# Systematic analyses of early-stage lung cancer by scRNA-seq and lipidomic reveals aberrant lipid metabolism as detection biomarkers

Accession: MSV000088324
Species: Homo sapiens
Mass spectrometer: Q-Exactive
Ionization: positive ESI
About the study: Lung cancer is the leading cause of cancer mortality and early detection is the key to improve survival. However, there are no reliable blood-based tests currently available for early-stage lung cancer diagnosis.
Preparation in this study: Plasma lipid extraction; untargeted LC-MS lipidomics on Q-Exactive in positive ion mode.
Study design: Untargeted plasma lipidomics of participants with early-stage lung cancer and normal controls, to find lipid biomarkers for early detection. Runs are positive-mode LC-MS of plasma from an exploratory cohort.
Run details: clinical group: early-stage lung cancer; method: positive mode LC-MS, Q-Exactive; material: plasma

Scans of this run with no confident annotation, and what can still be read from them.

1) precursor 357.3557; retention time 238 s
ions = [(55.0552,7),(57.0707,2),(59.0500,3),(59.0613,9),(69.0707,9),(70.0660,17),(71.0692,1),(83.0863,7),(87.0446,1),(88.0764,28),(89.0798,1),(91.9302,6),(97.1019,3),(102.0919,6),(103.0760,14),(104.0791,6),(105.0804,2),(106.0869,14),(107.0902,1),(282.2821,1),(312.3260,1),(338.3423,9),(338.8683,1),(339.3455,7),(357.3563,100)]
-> Losses from the precursor: H2O to 339.3455. Fragments with one fitting formula: 106.0869 C4H12NO2+, 97.1019 C7H13+, 88.0764 C4H10NO+, 83.0863 C6H11+, 70.0660 C4H8N+, 69.0707 C5H9+, 59.0613 C2H7N2+, 59.0500 C3H7O+, 57.0707 C4H9+, 55.0552 C4H7+. Possible markers: 70.0660 (proline immonium). No formula scored well. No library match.

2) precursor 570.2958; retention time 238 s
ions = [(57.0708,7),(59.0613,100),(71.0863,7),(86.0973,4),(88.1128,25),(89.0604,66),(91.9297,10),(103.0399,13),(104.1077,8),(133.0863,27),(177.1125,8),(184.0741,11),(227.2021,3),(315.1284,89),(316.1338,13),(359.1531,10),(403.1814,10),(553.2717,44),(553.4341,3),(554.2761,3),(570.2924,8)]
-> Losses from the precursor: NH3 to 553.2717. Fragments with one fitting formula: 104.1077 C5H14NO+, 103.0399 C4H7O3+, 89.0604 C4H9O2+, 88.1128 C5H14N+, 71.0863 C5H11+, 59.0613 C2H7N2+, 57.0708 C4H9+. Possible markers: 89.0604 (polyethylene glycol unit). No formula scored well. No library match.

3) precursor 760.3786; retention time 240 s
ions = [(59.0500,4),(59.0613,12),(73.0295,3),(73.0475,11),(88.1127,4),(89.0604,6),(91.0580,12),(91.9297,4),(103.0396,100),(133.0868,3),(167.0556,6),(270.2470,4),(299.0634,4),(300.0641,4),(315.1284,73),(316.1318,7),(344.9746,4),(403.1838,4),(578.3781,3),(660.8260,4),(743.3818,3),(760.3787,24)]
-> Fragments with one fitting formula: 103.0396 C4H7O3+, 89.0604 C4H9O2+, 59.0613 C2H7N2+. No formula scored well. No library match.

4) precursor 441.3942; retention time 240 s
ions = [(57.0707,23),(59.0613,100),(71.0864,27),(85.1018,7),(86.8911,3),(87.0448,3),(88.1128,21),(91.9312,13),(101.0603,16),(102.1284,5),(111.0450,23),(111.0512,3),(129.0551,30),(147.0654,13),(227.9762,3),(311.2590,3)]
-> Ion C27H53O4+, likely [M+H]+ of C27H52O4; structure open. Much of the strong signal is not assigned to this ion.

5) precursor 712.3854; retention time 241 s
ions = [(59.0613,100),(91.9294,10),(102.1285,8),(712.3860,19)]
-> Fragments with one fitting formula: 102.1285 C6H16N+, 59.0613 C2H7N2+. No formula scored well. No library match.

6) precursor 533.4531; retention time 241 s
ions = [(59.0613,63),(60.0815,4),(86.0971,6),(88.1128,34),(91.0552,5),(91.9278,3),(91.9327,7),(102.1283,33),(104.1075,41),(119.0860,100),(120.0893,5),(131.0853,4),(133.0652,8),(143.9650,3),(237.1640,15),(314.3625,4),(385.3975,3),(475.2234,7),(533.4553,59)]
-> Ion formula C32H62NaO4+; adduct and structure open. This ion alone may not settle the call.

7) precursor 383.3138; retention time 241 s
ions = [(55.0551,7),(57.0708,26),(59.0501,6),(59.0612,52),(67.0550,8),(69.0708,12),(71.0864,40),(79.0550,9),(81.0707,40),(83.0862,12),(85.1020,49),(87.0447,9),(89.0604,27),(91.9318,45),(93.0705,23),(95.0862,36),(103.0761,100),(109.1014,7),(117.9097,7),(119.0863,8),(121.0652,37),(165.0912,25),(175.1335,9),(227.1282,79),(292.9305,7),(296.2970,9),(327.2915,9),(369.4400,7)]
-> Fragments with one fitting formula: 119.0863 C9H11+, 95.0862 C7H11+, 93.0705 C7H9+, 89.0604 C4H9O2+, 87.0447 C4H7O2+, 85.1020 C6H13+, 83.0862 C6H11+, 81.0707 C6H9+, 79.0550 C6H7+, 71.0864 C5H11+, 69.0708 C5H9+, 67.0550 C5H7+, 59.0612 C2H7N2+, 59.0501 C3H7O+, 57.0708 C4H9+, 55.0551 C4H7+. Possible markers: 89.0604 (polyethylene glycol unit). No formula scored well. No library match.

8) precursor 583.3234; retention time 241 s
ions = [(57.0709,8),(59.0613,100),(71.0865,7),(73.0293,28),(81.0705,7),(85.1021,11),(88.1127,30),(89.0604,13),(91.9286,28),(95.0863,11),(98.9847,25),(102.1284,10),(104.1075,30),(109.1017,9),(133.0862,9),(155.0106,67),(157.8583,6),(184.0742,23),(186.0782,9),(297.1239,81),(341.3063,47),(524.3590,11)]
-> Best ion formula, uncertain: C27H52O11P+.

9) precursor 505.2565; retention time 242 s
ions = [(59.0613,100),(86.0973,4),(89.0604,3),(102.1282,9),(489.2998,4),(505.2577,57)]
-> Tentative formulas, best first: C27H38KN4O3+ (80% of fragment height). The first would be C27H38N4O3 as [M+K]+. If C27H38KN4O3+: fragment formulas: 102.1282 C6H16N+, 86.0973 C5H12N+, 59.0613 C2H7N2+. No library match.

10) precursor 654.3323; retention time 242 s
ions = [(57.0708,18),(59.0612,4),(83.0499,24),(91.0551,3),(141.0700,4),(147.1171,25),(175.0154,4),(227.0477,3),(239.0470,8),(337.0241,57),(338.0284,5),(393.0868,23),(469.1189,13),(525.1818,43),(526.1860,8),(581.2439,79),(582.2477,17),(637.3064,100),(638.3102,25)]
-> Tentatively CC(C)(C)c1ccc(OP2(=O)OCC3(CO2)COP(=O)(Oc2ccc(C(C)(C)C)cc2C(C)(C)C)OC3)c(C(C)(C)C)c1 (C33H50O8P2, [M+NH4]+).
Possible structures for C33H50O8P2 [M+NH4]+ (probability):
  CC(C)(C)c1ccc(OP2(=O)OCC3(CO2)COP(=O)(Oc2ccc(C(C)(C)C)cc2C(C)(C)C)OC3)c(C(C)(C)C)c1, p=50%
  not listed, p=50%
Peak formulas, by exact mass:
  637.3064 C33H51O8P2+ loss of NH3
  581.2439 C29H43O8P2+ loss of C4H11N
  525.1818 C25H35O8P2+
  469.1189 C21H27O8P2+
  393.0868 C15H23O8P2+
  147.1171 C11H15+
  83.0499 C5H7O+
  57.0708 C4H9+

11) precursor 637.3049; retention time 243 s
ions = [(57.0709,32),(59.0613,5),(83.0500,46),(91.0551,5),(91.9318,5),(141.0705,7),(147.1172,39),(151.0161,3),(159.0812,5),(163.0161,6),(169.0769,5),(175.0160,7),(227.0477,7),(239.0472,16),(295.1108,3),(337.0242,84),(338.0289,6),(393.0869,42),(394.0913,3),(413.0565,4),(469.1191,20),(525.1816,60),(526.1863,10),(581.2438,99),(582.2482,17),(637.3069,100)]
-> Best ion formula, uncertain: C33H51O8P2+.
Peak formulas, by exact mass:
  637.3069 C33H51O8P2+ (precursor)
  581.2438 C29H43O8P2+ loss of C4H8
  525.1816 C25H35O8P2+
  469.1191 C21H27O8P2+
  413.0565 C17H19O8P2+
  393.0869 C15H23O8P2+
  227.0477 C10H12O4P+
  175.0160 C6H8O4P+
  163.0161 C5H8O4P+
  159.0812 C11H11O+
  147.1172 C11H15+
  141.0705 C11H9+
  91.0551 C7H7+
  83.0500 C5H7O+
  57.0709 C4H9+

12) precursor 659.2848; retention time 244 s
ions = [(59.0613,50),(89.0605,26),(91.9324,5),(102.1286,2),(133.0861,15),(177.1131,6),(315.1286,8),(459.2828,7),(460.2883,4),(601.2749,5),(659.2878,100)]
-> Best ion formula, uncertain: C33H50NaO8P2+. This ion alone may not settle the call.

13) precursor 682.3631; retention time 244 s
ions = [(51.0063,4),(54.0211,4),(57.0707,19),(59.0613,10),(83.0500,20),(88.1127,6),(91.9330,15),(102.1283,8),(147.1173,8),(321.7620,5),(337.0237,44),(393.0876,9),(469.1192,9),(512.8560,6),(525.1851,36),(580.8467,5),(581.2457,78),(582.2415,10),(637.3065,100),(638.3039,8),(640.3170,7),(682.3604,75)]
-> Losses from the precursor: C2H7N to 637.3065. Fragments with one fitting formula: 147.1173 C11H15+, 102.1283 C6H16N+, 88.1127 C5H14N+, 59.0613 C2H7N2+, 57.0707 C4H9+. No formula scored well. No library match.

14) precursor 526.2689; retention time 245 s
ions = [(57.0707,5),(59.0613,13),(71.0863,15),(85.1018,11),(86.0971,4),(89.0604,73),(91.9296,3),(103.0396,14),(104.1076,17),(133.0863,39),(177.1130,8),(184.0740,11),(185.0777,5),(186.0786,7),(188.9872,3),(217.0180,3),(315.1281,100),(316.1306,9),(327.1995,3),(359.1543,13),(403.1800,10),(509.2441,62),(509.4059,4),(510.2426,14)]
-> Losses from the precursor: NH3 to 509.2441. Fragments with one fitting formula: 104.1076 C5H14NO+, 103.0396 C4H7O3+, 89.0604 C4H9O2+, 85.1018 C6H13+, 71.0863 C5H11+, 59.0613 C2H7N2+. Possible markers: 104.1076 (choline), 89.0604 (polyethylene glycol unit). No formula scored well. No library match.

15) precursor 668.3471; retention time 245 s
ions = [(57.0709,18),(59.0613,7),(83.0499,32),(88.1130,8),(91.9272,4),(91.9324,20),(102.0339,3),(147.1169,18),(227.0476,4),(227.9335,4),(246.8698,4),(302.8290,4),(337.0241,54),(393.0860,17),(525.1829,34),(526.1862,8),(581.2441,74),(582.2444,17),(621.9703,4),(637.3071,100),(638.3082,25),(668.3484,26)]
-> Losses from the precursor: CH5N to 637.3071. Fragments with one fitting formula: 88.1130 C5H14N+, 59.0613 C2H7N2+, 57.0709 C4H9+. Tentative formulas, best first: C34H54NO10S+ (79% of fragment height). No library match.
